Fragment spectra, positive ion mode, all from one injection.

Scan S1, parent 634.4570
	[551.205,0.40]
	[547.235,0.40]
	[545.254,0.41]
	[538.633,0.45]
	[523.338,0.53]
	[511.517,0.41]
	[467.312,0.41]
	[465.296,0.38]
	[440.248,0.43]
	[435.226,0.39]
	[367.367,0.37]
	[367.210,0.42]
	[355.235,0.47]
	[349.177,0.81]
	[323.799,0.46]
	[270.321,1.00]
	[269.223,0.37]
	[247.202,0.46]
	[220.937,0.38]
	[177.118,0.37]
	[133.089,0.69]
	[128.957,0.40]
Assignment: Ion formula probably C33H64NO10+. Observed at 427 s.

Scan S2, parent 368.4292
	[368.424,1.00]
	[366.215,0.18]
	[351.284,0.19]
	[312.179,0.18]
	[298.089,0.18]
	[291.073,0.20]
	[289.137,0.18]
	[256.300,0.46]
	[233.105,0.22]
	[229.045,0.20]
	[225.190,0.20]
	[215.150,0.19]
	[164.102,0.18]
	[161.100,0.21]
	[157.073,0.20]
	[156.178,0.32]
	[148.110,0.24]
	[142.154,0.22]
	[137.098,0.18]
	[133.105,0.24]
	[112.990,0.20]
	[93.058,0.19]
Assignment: Ion formula probably C25H54N+. This scan alone may not settle the call. Much of the strong signal is not assigned to this ion. Observed at 453 s.

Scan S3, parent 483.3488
	[431.224,0.30]
	[426.854,0.34]
	[414.364,0.30]
	[413.288,0.46]
	[412.283,1.00] C26H38NO3+ loss of H9NO3
	[390.856,0.32]
	[377.244,0.23]
	[370.233,0.34]
	[365.146,0.23]
	[364.845,0.28]
	[348.941,0.26]
	[338.254,0.51] C16H36NO6+
	[337.251,0.66]
	[334.894,0.23]
	[331.168,0.24]
	[319.237,0.29] C19H31N2O2+
	[316.682,0.31]
	[255.027,0.24]
	[238.204,0.31]
	[209.066,0.23]
	[191.147,0.24]
	[104.108,0.29] C5H14NO+
Assignment: Likely glycocholic acid, CC(CCC(=O)NCC(=O)O)C1CCC2C3C(O)CC4CC(O)CCC4(C)C3CC(O)C12C or a close isomer (C26H43NO6, [M+NH4]+). This scan alone may not settle the call. Estimated probability 0.80. Observed at 302 s.
Possible structures for C26H43NO6 [M+NH4]+ (probability): glycocholic acid, CC(CCC(=O)NCC(=O)O)C1CCC2C3C(O)CC4CC(O)CCC4(C)C3CC(O)C12C (0.15); CC(CCC(=O)NCC(=O)O)C1CCC2C3CC(O)C4CC(O)CCC4(C)C3CC(O)C12C (0.08); CC(CCC(=O)NCC(=O)O)C1CCC2C3(O)CCC4CC(O)CCC4(C)C3CC(O)C12C (0.07); glycohyocholic acid, CC(CCC(=O)NCC(=O)O)C1CCC2C3C(O)C(O)C4CC(O)CCC4(C)C3CCC12C (0.05); CC(CCC(=O)C(N)C(=O)O)C1CCC2C3C(O)CC4CC(O)CCC4(C)C3CC(O)C12C (0.03); other (0.62)

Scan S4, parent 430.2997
	[412.281,1.00] C26H38NO3+ loss of H2O
	[337.255,0.71] C24H33O+ loss of C2H7NO3
	[329.125,0.37]
	[320.246,0.44]
	[319.238,0.99]
	[263.182,0.58]
	[255.221,0.36]
	[241.155,0.48]
	[229.164,0.61]
	[227.181,0.50] C17H23+
	[227.140,0.57]
	[223.146,0.51] C17H19+
	[213.171,0.65]
	[211.146,0.81] C16H19+
	[199.143,0.73]
	[197.132,0.35] C15H17+
	[175.114,0.37]
	[158.079,0.58]
	[147.116,0.44] C11H15+
	[135.115,0.46] C10H15+
	[133.101,0.52] C10H13+
	[119.085,0.56] C9H11+
Assignment: Ion formula probably C26H40NO4+. This ion alone may not settle the call. Estimated probability 0.72. Observed at 311 s.

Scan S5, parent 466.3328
	[464.305,0.43]
	[463.306,0.22]
	[433.131,0.08]
	[397.998,0.08]
	[392.286,0.13]
	[349.172,0.08]
	[321.136,0.07]
	[313.323,0.11]
	[312.324,0.28] C20H42NO+
	[300.061,0.07]
	[295.320,0.18]
	[294.316,1.00] C20H40N+
	[279.116,0.07]
	[250.181,0.08] C15H24NO2+
	[227.037,0.08]
	[210.112,0.09] C11H16NO3+
	[205.193,0.10] C15H25+
	[198.974,0.08]
	[189.007,0.07]
	[187.142,0.07]
	[139.110,0.07]
	[98.982,0.08]
Assignment: Ion formula probably C23H49NO6P+. Likely class: Glycerophospholipids. Estimated probability 0.59. Observed at 438 s.

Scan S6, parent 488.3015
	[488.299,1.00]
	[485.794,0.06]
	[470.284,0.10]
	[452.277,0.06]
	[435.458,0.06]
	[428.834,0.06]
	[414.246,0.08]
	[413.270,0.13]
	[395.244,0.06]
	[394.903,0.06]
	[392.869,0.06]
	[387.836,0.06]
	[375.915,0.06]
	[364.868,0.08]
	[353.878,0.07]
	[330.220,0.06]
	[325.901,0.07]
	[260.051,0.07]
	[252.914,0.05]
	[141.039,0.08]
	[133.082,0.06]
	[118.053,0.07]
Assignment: Ion formula probably C26H43NNaO6+. This ion alone may not settle the call. Observed at 291 s.

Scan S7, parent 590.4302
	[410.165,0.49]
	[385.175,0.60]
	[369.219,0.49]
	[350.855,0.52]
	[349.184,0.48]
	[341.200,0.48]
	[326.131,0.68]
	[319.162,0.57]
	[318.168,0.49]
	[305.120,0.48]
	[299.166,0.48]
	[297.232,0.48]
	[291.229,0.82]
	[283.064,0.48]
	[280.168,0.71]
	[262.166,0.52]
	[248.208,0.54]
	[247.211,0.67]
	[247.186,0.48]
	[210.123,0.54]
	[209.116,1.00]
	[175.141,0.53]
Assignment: Ion formula probably C31H60NO9+. This scan alone may not settle the call. Observed at 429 s.

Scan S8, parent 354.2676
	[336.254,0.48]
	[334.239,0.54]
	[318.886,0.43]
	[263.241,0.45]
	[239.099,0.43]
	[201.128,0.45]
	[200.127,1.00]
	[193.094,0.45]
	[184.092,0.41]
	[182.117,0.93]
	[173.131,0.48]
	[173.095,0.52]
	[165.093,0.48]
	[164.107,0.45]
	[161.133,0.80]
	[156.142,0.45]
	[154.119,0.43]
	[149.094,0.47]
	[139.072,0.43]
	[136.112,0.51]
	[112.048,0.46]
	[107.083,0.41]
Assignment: Ion formula probably C20H36NO4+. This scan alone may not settle the call. Much of the strong signal is not assigned to this ion. Observed at 404 s.

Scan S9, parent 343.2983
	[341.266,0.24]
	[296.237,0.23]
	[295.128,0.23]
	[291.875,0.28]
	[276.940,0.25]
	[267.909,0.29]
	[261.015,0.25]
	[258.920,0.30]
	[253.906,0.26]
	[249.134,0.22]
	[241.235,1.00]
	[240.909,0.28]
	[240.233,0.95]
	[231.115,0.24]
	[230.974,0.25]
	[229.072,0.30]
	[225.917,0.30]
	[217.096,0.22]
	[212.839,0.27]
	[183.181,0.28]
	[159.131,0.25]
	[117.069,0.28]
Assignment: Ion formula probably C19H39N2O3+. This scan alone may not settle the call. Much of the strong signal is not assigned to this ion. Observed at 333 s.

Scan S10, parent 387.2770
	[318.879,0.05]
	[281.078,0.05]
	[277.171,0.06]
	[275.867,0.05]
	[250.940,0.05]
	[241.064,0.04]
	[223.155,0.05]
	[221.938,0.06]
	[217.099,0.05]
	[214.920,0.05]
	[211.236,0.04]
	[208.054,0.05]
	[206.132,0.15]
	[205.130,1.00] C10H18N2NaO+
	[196.123,0.05]
	[185.139,0.05]
	[184.154,0.05]
	[179.117,0.05]
	[178.118,0.26]
	[160.119,0.05]
	[154.055,0.04]
	[110.143,0.06]
Assignment: Composition C20H36N4NaO2+; not identified further. This scan alone may not settle the call. Estimated probability 0.92. Observed at 246 s.

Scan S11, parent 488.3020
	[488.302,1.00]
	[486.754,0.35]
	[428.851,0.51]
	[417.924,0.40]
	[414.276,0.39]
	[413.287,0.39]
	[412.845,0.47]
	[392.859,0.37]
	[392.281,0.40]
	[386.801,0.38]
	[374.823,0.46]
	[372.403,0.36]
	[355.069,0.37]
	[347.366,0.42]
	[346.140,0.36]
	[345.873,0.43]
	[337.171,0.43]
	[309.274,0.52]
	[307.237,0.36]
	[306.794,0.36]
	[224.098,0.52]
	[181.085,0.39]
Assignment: Composition C26H43NNaO6+; not identified further. This ion alone may not settle the call. Much of the strong signal is not assigned to this ion. Observed at 265 s.

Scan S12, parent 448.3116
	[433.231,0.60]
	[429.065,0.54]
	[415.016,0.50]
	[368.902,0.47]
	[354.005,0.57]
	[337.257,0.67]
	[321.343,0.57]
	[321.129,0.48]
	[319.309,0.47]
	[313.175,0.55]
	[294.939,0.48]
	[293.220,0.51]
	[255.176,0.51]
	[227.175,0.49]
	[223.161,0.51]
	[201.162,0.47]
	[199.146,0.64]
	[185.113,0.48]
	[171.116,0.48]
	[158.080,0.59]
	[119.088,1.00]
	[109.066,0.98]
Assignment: Ion formula probably C26H42NO5+. This scan alone may not settle the call. Much of the strong signal is not assigned to this ion. Observed at 308 s.

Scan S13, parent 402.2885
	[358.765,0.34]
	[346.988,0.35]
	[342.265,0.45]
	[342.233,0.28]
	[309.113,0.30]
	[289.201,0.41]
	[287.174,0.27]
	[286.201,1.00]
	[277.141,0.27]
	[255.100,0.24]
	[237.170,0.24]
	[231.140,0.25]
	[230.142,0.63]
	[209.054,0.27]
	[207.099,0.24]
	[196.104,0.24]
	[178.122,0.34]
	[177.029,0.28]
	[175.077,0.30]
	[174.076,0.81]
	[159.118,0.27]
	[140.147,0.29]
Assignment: Ion formula probably C21H40NO6+. This scan alone may not settle the call. Much of the strong signal is not assigned to this ion. Observed at 348 s.

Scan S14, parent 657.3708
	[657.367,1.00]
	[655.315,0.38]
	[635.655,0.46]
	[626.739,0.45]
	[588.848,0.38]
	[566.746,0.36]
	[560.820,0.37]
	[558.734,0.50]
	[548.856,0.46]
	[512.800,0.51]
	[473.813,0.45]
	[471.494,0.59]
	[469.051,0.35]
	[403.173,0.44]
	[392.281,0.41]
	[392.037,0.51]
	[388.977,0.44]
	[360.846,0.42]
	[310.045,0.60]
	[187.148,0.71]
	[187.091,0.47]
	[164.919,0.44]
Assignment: Ion formula probably C28H58NaO15+. This ion alone may not settle the call. Much of the strong signal is not assigned to this ion. Observed at 245 s.

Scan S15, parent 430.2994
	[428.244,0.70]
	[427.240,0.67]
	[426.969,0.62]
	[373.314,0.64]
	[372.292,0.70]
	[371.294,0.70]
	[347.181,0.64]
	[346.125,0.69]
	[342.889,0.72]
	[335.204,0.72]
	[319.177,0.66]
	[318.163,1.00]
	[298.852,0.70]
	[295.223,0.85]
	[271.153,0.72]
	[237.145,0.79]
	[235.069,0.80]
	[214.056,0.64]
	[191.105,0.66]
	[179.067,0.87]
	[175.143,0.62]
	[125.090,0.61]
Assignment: Ion formula probably C24H41NNaO4+. This ion alone may not settle the call. Observed at 495 s.

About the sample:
The study covers: Acropora, Porites
Acquired on: maXis
Run details: method: maXis qTOF positive mode; material: coral or algae tissue disc; transect sample: D; setting: Malden island; extract: 70% methanol
Project: Southern Line Islands Coral Interactions metabolome
